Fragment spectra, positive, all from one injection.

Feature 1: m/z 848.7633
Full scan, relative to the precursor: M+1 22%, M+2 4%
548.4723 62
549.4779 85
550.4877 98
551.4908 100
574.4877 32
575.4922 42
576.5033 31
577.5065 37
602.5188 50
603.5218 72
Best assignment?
Best ion formula, uncertain: C53H100NO6+. The selected precursor is its M+2 isotope peak. RT = 14.5 min Energy setting: 27.

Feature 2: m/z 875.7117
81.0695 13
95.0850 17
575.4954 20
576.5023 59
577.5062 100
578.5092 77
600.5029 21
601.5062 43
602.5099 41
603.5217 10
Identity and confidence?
Ion formula C55H96NaO6+; adduct and structure open. A better scan would help confirm this. Much of the strong signal is not assigned to this ion. The spectrum may be mixed. RT = 14.5 min Energy setting: 27.

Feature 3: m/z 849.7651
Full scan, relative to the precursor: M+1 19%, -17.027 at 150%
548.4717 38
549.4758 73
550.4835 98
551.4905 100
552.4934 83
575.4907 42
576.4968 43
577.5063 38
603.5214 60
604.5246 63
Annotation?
Ion formula C52H101N2O6+; adduct and structure open. Another ion of the same compound would help confirm this. RT = 14.6 min Energy setting: 27.

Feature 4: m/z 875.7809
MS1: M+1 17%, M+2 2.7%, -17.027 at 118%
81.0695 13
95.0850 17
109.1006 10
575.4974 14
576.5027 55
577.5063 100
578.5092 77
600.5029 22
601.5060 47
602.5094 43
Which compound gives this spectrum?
Best ion formula, uncertain: C54H103N2O6+. RT = 14.6 min Energy setting: 27.
Chance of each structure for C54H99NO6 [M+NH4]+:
  CCCCCC=CCC=CCCCCCCCC(=O)OC(COC(=O)CCCCCCCC=CCCCCCCCN)COC(=O)CCCCCCCCCCCCCCC (in silico) (0.07)
  CCCCCC=CCC=CCCCCCCCC(=O)OCC(COC(=O)CCCCCCCC=CCCCCCCCN)OC(=O)CCCCCCCCCCCCCCC (in silico) (0.04)
  other (0.89)
Peaks:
  602.5094: C38H68NO4+
  578.5092: C36H68NO4+
  575.4974: C32H67N2O6+
  109.1006: C8H13+
  95.0850: C7H11+
  81.0695: C6H9+

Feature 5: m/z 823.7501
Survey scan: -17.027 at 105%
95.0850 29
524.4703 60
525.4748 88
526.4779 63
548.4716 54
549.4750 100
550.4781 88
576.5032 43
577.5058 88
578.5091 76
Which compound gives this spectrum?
Best ion formula, uncertain: C50H99N2O6+. RT = 14.6 min Energy setting: 27.

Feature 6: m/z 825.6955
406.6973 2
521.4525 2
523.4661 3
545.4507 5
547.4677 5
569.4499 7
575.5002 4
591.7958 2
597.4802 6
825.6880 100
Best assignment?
Best ion formula, uncertain: C53H93O6+. RT = 14.6 min Energy setting: 27.

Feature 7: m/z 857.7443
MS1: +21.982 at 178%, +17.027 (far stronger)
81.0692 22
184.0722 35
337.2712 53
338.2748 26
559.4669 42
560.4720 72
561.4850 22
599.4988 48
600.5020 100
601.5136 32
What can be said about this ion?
By mass alone: 81.0692 C6H9+. RT = 14.6 min Energy setting: 27.

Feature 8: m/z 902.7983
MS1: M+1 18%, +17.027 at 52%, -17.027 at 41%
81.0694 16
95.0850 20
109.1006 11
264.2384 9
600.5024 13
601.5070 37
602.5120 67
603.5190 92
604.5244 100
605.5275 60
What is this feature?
By mass alone: 109.1006 C8H13+, 95.0850 C7H11+, 81.0694 C6H9+. RT = 14.6 min Energy setting: 27.

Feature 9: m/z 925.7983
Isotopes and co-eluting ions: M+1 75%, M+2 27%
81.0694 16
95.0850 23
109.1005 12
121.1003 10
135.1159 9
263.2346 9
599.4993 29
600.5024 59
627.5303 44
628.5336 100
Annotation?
By mass alone: 135.1159 C10H15+, 121.1003 C9H13+, 109.1005 C8H13+, 95.0850 C7H11+, 81.0694 C6H9+. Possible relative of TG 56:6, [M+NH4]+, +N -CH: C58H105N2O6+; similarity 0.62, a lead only. RT = 14.6 min Energy setting: 27.

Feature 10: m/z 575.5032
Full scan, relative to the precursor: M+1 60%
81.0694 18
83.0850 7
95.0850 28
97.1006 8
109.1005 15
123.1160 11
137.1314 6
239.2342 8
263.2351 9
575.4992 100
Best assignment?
Ion formula C37H67O4+; adduct and structure open. A better scan would help confirm this. RT = 14.6 min Energy setting: 27.
Peaks:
  575.4992: precursor
  263.2351: C18H31O+
  137.1314: C10H17+
  123.1160: C9H15+
  109.1005: C8H13+
  97.1006: C7H13+
  95.0850: C7H11+
  83.0850: C6H11+
  81.0694: C6H9+

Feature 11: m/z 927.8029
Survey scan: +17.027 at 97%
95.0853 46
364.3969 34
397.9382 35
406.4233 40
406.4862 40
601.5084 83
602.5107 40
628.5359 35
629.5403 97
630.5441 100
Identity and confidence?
Best ion formula, uncertain: C59H107O7+. Another ion of the same compound would help confirm this. RT = 14.6 min Energy setting: 27.

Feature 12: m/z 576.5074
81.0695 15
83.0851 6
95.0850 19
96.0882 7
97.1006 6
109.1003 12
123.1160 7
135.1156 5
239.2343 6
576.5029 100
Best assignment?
Best ion formula, uncertain: C37H67O4+. RT = 14.6 min Energy setting: 27.

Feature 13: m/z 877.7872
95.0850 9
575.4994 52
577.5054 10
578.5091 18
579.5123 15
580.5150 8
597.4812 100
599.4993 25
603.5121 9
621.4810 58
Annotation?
Ion formula C55H105O7+; adduct and structure open. Another ion of the same compound would help confirm this. The spectrum may be mixed. RT = 14.6 min Energy setting: 27.

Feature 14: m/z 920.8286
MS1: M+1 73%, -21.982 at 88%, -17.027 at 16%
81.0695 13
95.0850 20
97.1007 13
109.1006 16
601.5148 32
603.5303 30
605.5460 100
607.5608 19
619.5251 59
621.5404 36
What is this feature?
Best ion formula, uncertain: C57H110NO7+. RT = 14.7 min Energy setting: 27.
Peaks:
  621.5404: C39H73O5+
  619.5251: C39H71O5+
  607.5608: C39H75O4+
  605.5460: C39H73O4+
  603.5303: C39H71O4+
  109.1006: C8H13+
  97.1007: C7H13+
  95.0850: C7H11+
  81.0695: C6H9+

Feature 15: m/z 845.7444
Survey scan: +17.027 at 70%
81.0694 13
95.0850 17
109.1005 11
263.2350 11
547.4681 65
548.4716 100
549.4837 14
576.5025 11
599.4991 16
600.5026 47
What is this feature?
Ion formula C53H98NO6+; adduct and structure open. The selected precursor is its M+1 isotope peak. RT = 14.7 min Energy setting: 27.

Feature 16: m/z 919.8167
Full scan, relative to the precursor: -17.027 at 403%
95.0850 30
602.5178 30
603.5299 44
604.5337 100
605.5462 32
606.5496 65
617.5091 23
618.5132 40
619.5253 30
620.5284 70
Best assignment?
Ion formula C57H108NO7+; adduct and structure open. The selected precursor is its M+1 isotope peak. RT = 14.7 min Energy setting: 27.

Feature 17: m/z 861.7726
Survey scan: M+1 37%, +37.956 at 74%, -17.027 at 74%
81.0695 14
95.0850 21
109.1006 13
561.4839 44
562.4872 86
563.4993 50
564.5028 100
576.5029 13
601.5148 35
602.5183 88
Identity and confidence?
Ion formula C54H102NO6+; adduct and structure open. The selected precursor is its M+1 isotope peak. RT = 14.7 min Energy setting: 27.

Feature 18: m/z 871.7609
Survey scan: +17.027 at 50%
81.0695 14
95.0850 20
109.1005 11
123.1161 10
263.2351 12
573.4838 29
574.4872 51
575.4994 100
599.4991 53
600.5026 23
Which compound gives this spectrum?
Best ion formula, uncertain: C55H100NO6+. RT = 14.7 min Energy setting: 27.

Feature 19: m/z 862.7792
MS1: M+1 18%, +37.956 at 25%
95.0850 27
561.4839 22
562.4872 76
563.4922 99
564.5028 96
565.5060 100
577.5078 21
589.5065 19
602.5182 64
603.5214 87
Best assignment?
Best ion formula, uncertain: C54H102NO6+. The selected precursor is its M+2 isotope peak. RT = 14.7 min Energy setting: 27.

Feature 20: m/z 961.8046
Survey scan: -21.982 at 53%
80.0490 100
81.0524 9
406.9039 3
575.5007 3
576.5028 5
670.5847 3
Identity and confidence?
Best ion formula, uncertain: C62H106NO6+. The selected precursor is its M+1 isotope peak. RT = 14.7 min Energy setting: 27.

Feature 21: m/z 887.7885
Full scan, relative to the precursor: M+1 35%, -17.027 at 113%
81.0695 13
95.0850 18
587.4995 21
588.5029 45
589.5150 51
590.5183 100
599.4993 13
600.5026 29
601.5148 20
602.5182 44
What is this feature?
Ion formula C56H104NO6+; adduct and structure open. The selected precursor is its M+1 isotope peak. RT = 14.7 min Energy setting: 27.

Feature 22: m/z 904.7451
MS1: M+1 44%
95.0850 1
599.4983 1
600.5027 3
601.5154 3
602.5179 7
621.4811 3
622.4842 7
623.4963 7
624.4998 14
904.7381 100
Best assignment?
Best ion formula, uncertain: C57H100NaO6+. The selected precursor is its M+1 isotope peak. RT = 14.7 min Energy setting: 27.

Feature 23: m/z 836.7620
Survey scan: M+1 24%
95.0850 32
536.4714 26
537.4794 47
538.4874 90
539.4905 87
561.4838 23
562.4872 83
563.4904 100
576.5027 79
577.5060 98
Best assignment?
Ion formula C52H100NO6+; adduct and structure open. The selected precursor is its M+2 isotope peak. RT = 14.7 min Energy setting: 27.

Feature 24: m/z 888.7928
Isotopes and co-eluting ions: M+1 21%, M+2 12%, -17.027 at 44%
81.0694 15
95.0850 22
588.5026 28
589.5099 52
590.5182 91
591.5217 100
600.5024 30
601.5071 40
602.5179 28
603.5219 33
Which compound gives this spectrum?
Ion formula C56H104NO6+; adduct and structure open. The selected precursor is its M+2 isotope peak. RT = 14.7 min Energy setting: 27.

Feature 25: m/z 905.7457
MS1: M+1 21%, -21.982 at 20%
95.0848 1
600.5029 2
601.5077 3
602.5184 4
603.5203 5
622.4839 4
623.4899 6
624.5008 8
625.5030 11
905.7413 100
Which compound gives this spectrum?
Best ion formula, uncertain: C57H100NaO6+. The selected precursor is its M+2 isotope peak. RT = 14.7 min Energy setting: 27.

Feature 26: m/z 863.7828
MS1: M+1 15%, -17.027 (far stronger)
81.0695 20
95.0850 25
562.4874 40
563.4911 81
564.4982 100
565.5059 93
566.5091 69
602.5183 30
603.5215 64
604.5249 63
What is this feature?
Ion formula C53H103N2O6+; adduct and structure open. Another ion of the same compound would help confirm this. RT = 14.7 min Energy setting: 27.

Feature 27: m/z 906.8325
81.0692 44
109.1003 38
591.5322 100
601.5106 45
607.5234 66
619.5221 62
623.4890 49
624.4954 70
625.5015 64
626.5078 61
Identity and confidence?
By mass alone: 109.1003 C8H13+, 81.0692 C6H9+. RT = 14.7 min Energy setting: 27.

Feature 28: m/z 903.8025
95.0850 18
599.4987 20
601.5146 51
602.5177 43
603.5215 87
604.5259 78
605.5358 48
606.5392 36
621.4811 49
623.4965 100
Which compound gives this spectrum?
Ion formula C57H107O7+; adduct and structure open. Another ion of the same compound would help confirm this. The spectrum may be mixed. RT = 14.8 min Energy setting: 27.

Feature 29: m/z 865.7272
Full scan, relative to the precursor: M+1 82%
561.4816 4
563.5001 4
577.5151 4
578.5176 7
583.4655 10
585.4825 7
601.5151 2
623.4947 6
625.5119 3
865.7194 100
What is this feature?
Ion C54H98NaO6+, likely [M+Na]+ of C54H98O6; structure open. Class: Glycerolipids. RT = 14.8 min Energy setting: 27.
Peaks:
  865.7194: precursor
  625.5119: C39H70NaO4+
  623.4947: C39H68NaO4+
  583.4655: C36H64NaO4+
  563.5001: C36H67O4+
  561.4816: C34H66NaO4+

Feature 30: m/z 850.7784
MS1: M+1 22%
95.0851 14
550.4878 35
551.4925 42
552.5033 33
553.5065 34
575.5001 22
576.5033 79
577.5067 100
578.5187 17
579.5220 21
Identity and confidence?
Ion formula C53H102NO6+; adduct and structure open. The selected precursor is its M+2 isotope peak. RT = 14.8 min Energy setting: 27.

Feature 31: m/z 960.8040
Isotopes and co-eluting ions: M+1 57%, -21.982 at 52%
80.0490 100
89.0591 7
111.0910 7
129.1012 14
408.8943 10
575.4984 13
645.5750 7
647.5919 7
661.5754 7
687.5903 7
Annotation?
Best ion formula, uncertain: C62H106NO6+. A better scan would help confirm this. RT = 14.8 min Energy setting: 27.
Peaks:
  647.5919: C42H79O4+
  575.4984: C37H67O4+

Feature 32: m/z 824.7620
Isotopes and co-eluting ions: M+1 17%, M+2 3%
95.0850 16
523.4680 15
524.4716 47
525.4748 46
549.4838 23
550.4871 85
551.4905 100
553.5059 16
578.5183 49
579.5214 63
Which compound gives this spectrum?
Ion formula C51H100NO6+; adduct and structure open. The selected precursor is its M+2 isotope peak. RT = 14.8 min Energy setting: 27.

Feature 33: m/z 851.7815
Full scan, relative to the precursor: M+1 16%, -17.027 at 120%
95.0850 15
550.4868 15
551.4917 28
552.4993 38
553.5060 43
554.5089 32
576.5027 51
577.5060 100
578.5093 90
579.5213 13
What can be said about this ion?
Best ion formula, uncertain: C52H103N2O6+. Another ion of the same compound would help confirm this. RT = 14.8 min Energy setting: 27.

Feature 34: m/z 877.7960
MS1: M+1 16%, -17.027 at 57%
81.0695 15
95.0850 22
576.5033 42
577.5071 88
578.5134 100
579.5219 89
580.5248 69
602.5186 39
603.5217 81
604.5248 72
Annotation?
Ion formula C54H105N2O6+; adduct and structure open. Another ion of the same compound would help confirm this. RT = 14.8 min Energy setting: 27.

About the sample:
Organism or sample type: Helicoverpa armigera
MS platform: Thermo Fusion Tribrid Orbitrap
Study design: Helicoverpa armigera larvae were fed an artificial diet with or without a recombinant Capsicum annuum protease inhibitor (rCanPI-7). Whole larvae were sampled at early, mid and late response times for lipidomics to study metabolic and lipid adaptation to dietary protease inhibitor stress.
Time: late response (48 h)
Material: whole larvae
Method: positive mode
Medium: artificial diet
Treatment: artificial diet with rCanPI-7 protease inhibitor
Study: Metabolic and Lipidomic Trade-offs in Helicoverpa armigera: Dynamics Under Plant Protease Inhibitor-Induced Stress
